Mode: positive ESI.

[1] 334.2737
334.274: 100% <C21H36NO2+ (precursor)> / 210.113: 42% / 91.054: 37% <C7H7+> / 242.212: 24% <C14H28NO2+ (C7H8 lost)> / 166.086: 16% <C9H12NO2+> / 58.066: 12% <C3H8N+> / 83.086: 7% <C6H11+> / 126.091: 6% <C7H12NO+> / 95.085: 6% <C7H11+> / 180.102: 3% <C10H14NO2+>
Interpretation: C21H36NO2+; most likely C21H36NO2 as [M]+. No structure assigned. Likely class: Benzene and substituted derivatives. RT 267 s.
Chance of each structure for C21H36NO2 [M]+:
  C[N+](C)(CCCCCCCCCCCC(=O)O)Cc1ccccc1 (in silico), p=18%
  other, p=82%

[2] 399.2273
168.102: 100% <C9H14NO2+> / 293.185: 37% <C16H25N2O3+> / 107.049: 31% <C7H7O+> / 108.081: 15% <C7H10N+> / 150.091: 15% <C9H12NO+> / 275.175: 14% <C16H23N2O2+> / 274.143: 13% <C16H20NO3+> / 169.105: 4% / 126.091: 4% / 294.189: 3%
Interpretation: C23H31N2O4+; most likely C23H30N2O4 as [M+H]+. No structure assigned. RT 259 s.

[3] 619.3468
452.252: 100% / 89.060: 91% / 133.086: 52% / 202.084: 52% <C10H13NNaO2+> / 73.029: 37% <C3H5O2+> / 180.102: 36% <C10H14NO2+> / 315.167: 33% / 148.073: 31% <C7H11NNaO+> / 87.044: 22% <C4H7O2+> / 327.167: 20%
Interpretation: Tentatively Stercobilinogen, CCC1C(=O)NC(Cc2[nH]c(Cc3[nH]c(CC4NC(=O)C(C)C4CC)c(C)c3CCC(=O)O)c(CCC(=O)O)c2C)C1C (C33H48N4O6, [M+Na]+). RT 277 s.
Chance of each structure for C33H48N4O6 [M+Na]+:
  Stercobilinogen, CCC1C(=O)NC(Cc2[nH]c(Cc3[nH]c(CC4NC(=O)C(C)C4CC)c(C)c3CCC(=O)O)c(CCC(=O)O)c2C)C1C, p=66%
  other, p=34%

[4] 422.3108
277.216: 100% <C18H29O2+> / 81.070: 71% <C6H9+> / 173.117: 65% <C9H17O3+> / 189.112: 61% <C9H17O4+> / 195.138: 58% <C12H19O2+> / 125.096: 48% <C8H13O+> / 123.117: 47% <C9H15+> / 67.055: 43% <C5H7+> / 99.080: 38% <C6H11O+> / 97.101: 35% <C7H13+>
Interpretation: Likely the lipid MG 18:1;O3 (C21H40O7, [M+NH4]+). RT 260 s.

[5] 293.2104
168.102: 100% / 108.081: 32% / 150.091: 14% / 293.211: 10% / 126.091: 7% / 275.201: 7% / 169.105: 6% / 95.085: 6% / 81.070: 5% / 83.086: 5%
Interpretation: Ion formula C18H29O3+; adduct and structure open. Much of the strong signal is not assigned to this ion. RT 259 s.

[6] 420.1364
295.092: 100% <C19H13F2O+> / 127.035: 67% / 420.137: 65% <C20H20F2N3O5+ (precursor)> / 296.095: 7% / 377.131: 6% <C19H19F2N2O4+ (HNCO lost)>
Interpretation: [M+H]+ of C20H19F2N3O5, probably Dolutegravir, CC1CCOC2Cn3cc(C(=O)NCc4ccc(F)cc4F)c(=O)c(O)c3C(=O)N12. Likely class: Pyridines and derivatives. RT 266 s.
Chance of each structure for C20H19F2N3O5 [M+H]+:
  Dolutegravir, CC1CCOC2Cn3cc(C(=O)NCc4ccc(F)cc4F)c(=O)c(O)c3C(=O)N12, p=86%
  COc1c2n(cc(C(=O)NCc3ccc(F)cc3F)c1=O)CC1OCC(C)N1C2=O, p=5%
  other, p=9%

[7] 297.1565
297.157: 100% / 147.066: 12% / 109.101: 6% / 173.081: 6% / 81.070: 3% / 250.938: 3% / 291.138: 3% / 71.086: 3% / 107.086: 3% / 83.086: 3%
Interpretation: By mass alone: 109.101 C8H13+, 107.086 C8H11+, 83.086 C6H11+, 81.070 C6H9+, 71.086 C5H11+. Formula: undetermined. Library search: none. RT 264 s.

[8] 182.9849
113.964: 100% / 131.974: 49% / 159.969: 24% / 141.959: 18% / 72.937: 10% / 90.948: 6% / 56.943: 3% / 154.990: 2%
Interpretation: Likely inorganic or metal-containing ion. RT 281 s.

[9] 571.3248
571.326: 100% <C32H44N4NaO4+ (precursor)> / 322.165: 73% / 321.157: 61% / 446.241: 61% <C25H33N3NaO3+> / 323.172: 54% / 148.073: 51% <C7H11NNaO+> / 448.257: 42% <C25H35N3NaO3+> / 202.084: 23% <C10H13NNaO2+> / 447.248: 22% / 402.252: 16% <C24H33N3NaO+>
Interpretation: Tentative composition C32H44N4NaO4+. RT 259 s.

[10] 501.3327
501.333: 100% <C29H45N2O5+ (precursor)> / 483.323: 71% <C29H43N2O4+ (H2O lost)> / 180.102: 27% <C10H14NO2+> / 59.049: 26% <C3H7O+> / 465.311: 18% <C29H41N2O3+ (2 H2O lost)> / 484.318: 14% / 148.112: 12% <C10H14N+> / 126.092: 7% <C7H12NO+> / 126.022: 7% / 168.103: 7% <C9H14NO2+>
Interpretation: Tentative composition C29H45N2O5+. RT 279 s.
Chance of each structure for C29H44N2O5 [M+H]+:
  Pseudotrienic acid B lactone, CCCCCCCC=CC=C(C)C1CC(=O)NCC(O)C(C)C(=O)NCCC=CC=CC=CC(=O)O1, p=15%
  other, p=85%

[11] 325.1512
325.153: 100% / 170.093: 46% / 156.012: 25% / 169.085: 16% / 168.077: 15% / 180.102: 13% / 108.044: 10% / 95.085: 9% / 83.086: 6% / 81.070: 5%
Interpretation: Tentative composition C17H22N2NaO3+. This ion alone may not settle the call. RT 276 s.

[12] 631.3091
329.147: 100% / 202.084: 47% <C10H13NNaO2+> / 204.063: 23% <C9H11NNaO3+> / 325.152: 21% / 132.042: 14% <C6H7NNaO+> / 205.071: 9% <C8H13O6+> / 330.150: 6% / 206.079: 5% <C9H13NNaO3+> / 180.102: 5% <C10H14NO2+> / 631.311: 5% <C33H44N4NaO7+ (precursor)>
Interpretation: Tentative composition C33H44N4NaO7+. RT 256 s.
Chance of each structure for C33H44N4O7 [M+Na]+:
  CCC1=C(C)C(Cc2[nH]c(Cc3[nH]c(CC4NC(=O)C(C)=C4CCO)c(C)c3CCC(=O)O)c(CCC(=O)O)c2C)NC1=O, p=25%
  other, p=75%

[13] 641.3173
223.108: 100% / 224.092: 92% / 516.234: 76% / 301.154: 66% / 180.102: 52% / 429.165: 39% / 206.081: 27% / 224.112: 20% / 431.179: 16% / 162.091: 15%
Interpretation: Formula: undetermined. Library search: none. RT 282 s.

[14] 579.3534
422.244: 100% <C25H32N3O3+> / 329.185: 83% <C19H25N2O3+> / 455.278: 64% / 255.149: 61% <C16H19N2O+> / 547.328: 46% <C32H43N4O4+ (CH4O lost)> / 315.170: 24% <C18H23N2O3+> / 180.102: 24% <C10H14NO2+> / 423.248: 19% / 454.270: 14% <C26H36N3O4+> / 579.348: 14% <C33H47N4O5+ (precursor)>
Interpretation: C33H47N4O5+; most likely C33H46N4O5 as [M+H]+. No structure assigned. RT 260 s.

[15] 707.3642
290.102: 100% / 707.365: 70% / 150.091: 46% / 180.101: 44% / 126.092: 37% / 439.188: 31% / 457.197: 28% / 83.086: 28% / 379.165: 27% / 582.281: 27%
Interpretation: By mass alone: 150.091 C9H12NO+, 126.092 C7H12NO+, 83.086 C6H11+. Formula: undetermined. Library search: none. RT 280 s.

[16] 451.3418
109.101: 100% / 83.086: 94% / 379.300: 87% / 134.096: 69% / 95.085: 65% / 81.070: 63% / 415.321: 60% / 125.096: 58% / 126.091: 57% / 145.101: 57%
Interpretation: Mass differences fit 2 H2O to 415.321. By mass alone: 145.101 C11H13+, 134.096 C9H12N+, 109.101 C8H13+, 95.085 C7H11+, 83.086 C6H11+, 81.070 C6H9+. Candidate ion formulas, none certain: C28H43N4O+ (score 0.12, explains 90%). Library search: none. RT 279 s.

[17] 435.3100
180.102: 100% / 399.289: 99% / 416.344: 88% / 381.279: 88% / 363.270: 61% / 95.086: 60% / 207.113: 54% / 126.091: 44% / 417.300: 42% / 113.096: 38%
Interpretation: Mass differences fit H2O to 417.300, 2 H2O to 399.289, 3 H2O to 381.279. By mass alone: 126.091 C7H12NO+, 113.096 C7H13O+, 95.086 C7H11+. Formula: undetermined. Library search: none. RT 256 s.

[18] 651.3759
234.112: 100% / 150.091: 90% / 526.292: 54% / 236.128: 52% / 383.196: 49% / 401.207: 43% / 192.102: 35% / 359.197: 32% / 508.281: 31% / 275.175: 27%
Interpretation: By mass alone: 150.091 C9H12NO+. Candidate ion formulas, none certain: C34H56N2O8P+ (score 0.13, explains 100%). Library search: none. RT 276 s.

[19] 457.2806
180.102: 100% <C10H14NO2+> / 165.102: 87% <C9H13N2O+> / 123.092: 19% <C7H11N2+> / 309.086: 6% / 181.105: 5% / 126.091: 5% <C7H12NO+> / 305.186: 4% / 166.106: 4% / 153.102: 3% / 440.183: 3%
Interpretation: Tentative composition C25H37N4O4+. RT 263 s.

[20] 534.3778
474.358: 100% <C29H48NO4+ (C2H4O2 lost)> / 534.382: 70% <C31H52NO6+ (precursor)> / 299.237: 32% <C21H31O+> / 89.060: 32% / 456.346: 24% <C29H46NO3+ (C2H6O3 lost)> / 427.321: 22% <C28H43O3+> / 281.226: 20% <C21H29+> / 475.361: 16% / 180.102: 16% <C10H14NO2+> / 317.247: 16% <C21H33O2+>
Interpretation: Tentative composition C31H52NO6+. This scan alone may not settle the call. RT 265 s.

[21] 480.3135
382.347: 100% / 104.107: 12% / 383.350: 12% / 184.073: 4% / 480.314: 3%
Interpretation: Candidate ion formulas, none certain: C27H46NO4S+ (score 0.57, explains 84%). If right, neutral C27H45NO4S, [M+H]+. Under C27H46NO4S+: fragment formulas: 382.347 C27H44N+, 104.107 C5H14NO+. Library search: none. RT 257 s.

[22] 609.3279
180.102: 100% <C10H14NO2+> / 301.154: 40% <C17H21N2O3+> / 305.149: 36% <C16H21N2O4+> / 287.138: 28% <C16H19N2O3+> / 89.060: 7% / 245.128: 7% <C14H17N2O2+> / 303.169: 7% <C17H23N2O3+> / 302.158: 5% / 181.105: 5% / 305.185: 4% <C17H25N2O3+>
Interpretation: Tentative composition C33H45N4O7+. Likely class: Tetrapyrroles and derivatives. RT 276 s.

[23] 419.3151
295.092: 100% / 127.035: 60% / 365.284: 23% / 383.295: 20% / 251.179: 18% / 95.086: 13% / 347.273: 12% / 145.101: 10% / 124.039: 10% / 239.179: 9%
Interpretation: Tentative composition C26H43O4+. Much of the strong signal is not assigned to this ion. RT 270 s.

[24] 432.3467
414.337: 100% <C27H44NO2+ (H2O lost)> / 112.076: 23% <C6H10NO+> / 415.340: 17% / 84.081: 3% / 273.221: 3% / 124.112: 2%
Interpretation: Tentatively CC1CNC2C(C)C3C(CC4C5CCC6CC(O)CCC6(C)C5CCC43C)OC2(O)C1 or a related isomer (C27H45NO3, [M+H]+). Likely class: Steroids and steroid derivatives. RT 258 s.
Chance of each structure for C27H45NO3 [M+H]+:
  CC1CNC2C(C)C3C(CC4C5CCC6CC(O)CCC6(C)C5CCC43C)OC2(O)C1, p=35%
  CC1CNC2(CC1O)OC1CC3C4CCC5CC(O)CCC5(C)C4CCC3(C)C1C2C, p=6%
  Peimine, CC1CCC2N(C1)CC1C3CC4C(CC(O)C5CC(O)CCC54C)C3CCC1C2(C)O, p=3%
  other, p=56%

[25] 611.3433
168.102: 100% <C9H14NO2+> / 293.185: 56% <C16H25N2O3+> / 150.091: 34% <C9H12NO+> / 275.175: 19% <C16H23N2O2+> / 108.081: 14% <C7H10N+> / 180.102: 6% <C10H14NO2+> / 126.091: 5% <C7H12NO+> / 294.188: 4% / 169.105: 4% / 233.165: 3%
Interpretation: Tentative composition C33H47N4O7+. Likely class: Tetrapyrroles and derivatives. RT 272 s.

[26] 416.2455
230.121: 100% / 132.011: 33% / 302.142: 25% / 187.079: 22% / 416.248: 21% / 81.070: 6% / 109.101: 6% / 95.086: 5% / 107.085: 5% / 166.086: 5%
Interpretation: Candidate ion formulas, none certain: C21H38NO5S+ (score 0.87, explains 100%). If right, neutral C21H37NO5S, [M+H]+. Under C21H38NO5S+: fragment formulas: 302.142 C14H24NO4S+, 230.121 C11H20NO2S+, 187.079 C9H15O2S+, 166.086 C9H12NO2+, 132.011 C4H6NO2S+, 109.101 C8H13+, 107.085 C8H11+, 95.086 C7H11+, 81.070 C6H9+. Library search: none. RT 274 s.

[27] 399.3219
70.065: 100% <C4H8N+> / 363.301: 98% <C22H39N2O2+ (2 H2O lost)> / 381.311: 42% <C22H41N2O3+ (H2O lost)> / 301.212: 27% <C15H29N2O4+ (C7H14 lost)> / 95.086: 25% <C7H11+> / 316.263: 22% <C21H34NO+ (CH9NO3 lost)> / 81.070: 21% <C6H9+> / 195.099: 18% / 334.273: 18% <C21H36NO2+ (CH7NO2 lost)> / 58.066: 17% <C3H8N+>
Interpretation: C22H43N2O4+; most likely C22H42N2O4 as [M+H]+. No structure assigned. This scan alone may not settle the call. RT 272 s.

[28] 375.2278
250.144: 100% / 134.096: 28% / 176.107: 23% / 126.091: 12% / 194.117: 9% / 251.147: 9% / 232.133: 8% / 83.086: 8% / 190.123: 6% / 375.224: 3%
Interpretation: Candidate ion formulas, none certain: C21H31N2O4+ (score 0.83, explains 86%). If right, neutral C21H30N2O4, [M+H]+. Under C21H31N2O4+: fragment formulas: 250.144 C14H20NO3+, 232.133 C14H18NO2+, 194.117 C11H16NO2+, 190.123 C12H16NO+, 176.107 C11H14NO+, 134.096 C9H12N+, 126.091 C7H12NO+, 83.086 C6H11+. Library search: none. RT 261 s.

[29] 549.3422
300.182: 100% <C18H24N2O2+•> / 299.175: 46% <C18H23N2O2+> / 301.189: 45% / 549.342: 40% <C32H45N4O4+ (precursor)> / 424.259: 23% <C25H34N3O3+> / 426.275: 16% <C25H36N3O3+> / 425.266: 10% / 166.086: 4% <C9H12NO2+> / 227.154: 4% / 136.112: 4%
Interpretation: C32H45N4O4+; most likely C32H44N4O4 as [M+H]+. No structure assigned. Likely class: Tetrapyrroles and derivatives. This scan alone may not settle the call. RT 258 s.

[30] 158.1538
158.154: 100% <C9H20NO+ (precursor)> / 102.091: 36% <C5H12NO+ (C4H8 lost)> / 125.003: 13% / 57.070: 8% <C4H9+> / 128.951: 5% / 97.008: 4% / 106.992: 4% / 146.961: 4% / 55.935: 4% / 135.945: 2%
Interpretation: C9H20NO+; most likely C9H19NO as [M+H]+. No structure assigned. RT 273 s.
Chance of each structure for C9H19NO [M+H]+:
  3-methyl-N-(2-methylpropyl)butanamide, CC(C)CNC(=O)CC(C)C, p=6%
  N-(2-methylpropyl)pentanamide, CCCCC(=O)NCC(C)C, p=6%
  N,N-dibutylformamide, CCCCN(C=O)CCCC, p=5%
  other, p=83%

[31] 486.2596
486.259: 100% <C26H36N3O6+ (precursor)> / 361.176: 41% <C19H25N2O5+> / 180.102: 20% <C10H14NO2+> / 346.154: 17% <C18H22N2O5+•> / 182.081: 15% <C9H12NO3+> / 126.091: 12% <C7H12NO+> / 301.155: 9% <C17H21N2O3+> / 83.086: 9% <C6H11+> / 345.144: 8% <C18H21N2O5+> / 140.107: 8% <C8H14NO+>
Interpretation: Tentative composition C26H36N3O6+. RT 268 s.

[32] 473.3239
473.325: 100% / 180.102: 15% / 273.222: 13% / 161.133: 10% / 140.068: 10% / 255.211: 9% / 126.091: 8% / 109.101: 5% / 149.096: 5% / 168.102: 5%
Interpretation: By mass alone: 161.133 C12H17+, 126.091 C7H12NO+, 109.101 C8H13+. Formula: undetermined. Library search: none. RT 280 s.

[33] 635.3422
202.084: 100% <C10H13NNaO2+> / 315.167: 70% / 327.168: 38% / 148.073: 27% <C7H11NNaO+> / 180.102: 22% <C10H14NO2+> / 480.247: 18% <C25H35N3NaO5+> / 89.060: 17% / 313.152: 13% / 301.155: 10% / 617.332: 9% <C33H46N4NaO6+ (H2O lost)>
Interpretation: Tentative composition C33H48N4NaO7+. RT 280 s.

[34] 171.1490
171.149: 100% <C9H19N2O+ (precursor)> / 89.071: 92% <C3H9N2O+ (C6H10 lost)> / 72.045: 57% <C3H6NO+ (C6H13N lost)> / 60.045: 46% <C2H6NO+> / 148.977: 46% / 154.123: 46% <C9H16NO+ (NH3 lost)> / 88.953: 39% / 130.966: 18% / 137.096: 13% / 83.086: 13% <C6H11+ (C3H8N2O lost)>
Interpretation: [M+H]+ of C9H18N2O, probably 3-Cyclohexyl-1,1-dimethylurea, CN(C)C(=O)NC1CCCCC1. RT 279 s.
Chance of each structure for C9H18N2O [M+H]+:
  3-Cyclohexyl-1,1-dimethylurea, CN(C)C(=O)NC1CCCCC1, p=70%
  other, p=30%

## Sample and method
Sample origin: Homo sapiens
Acquired on: Q Exactive
Preparation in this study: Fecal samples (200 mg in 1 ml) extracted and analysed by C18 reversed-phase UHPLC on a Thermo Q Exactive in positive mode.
Treatment: stored dry (no buffer)
Method: C18 RP UHPLC positive, Q Exactive
Material: stool
Project: Neurogerm Core buffer-stored samples.
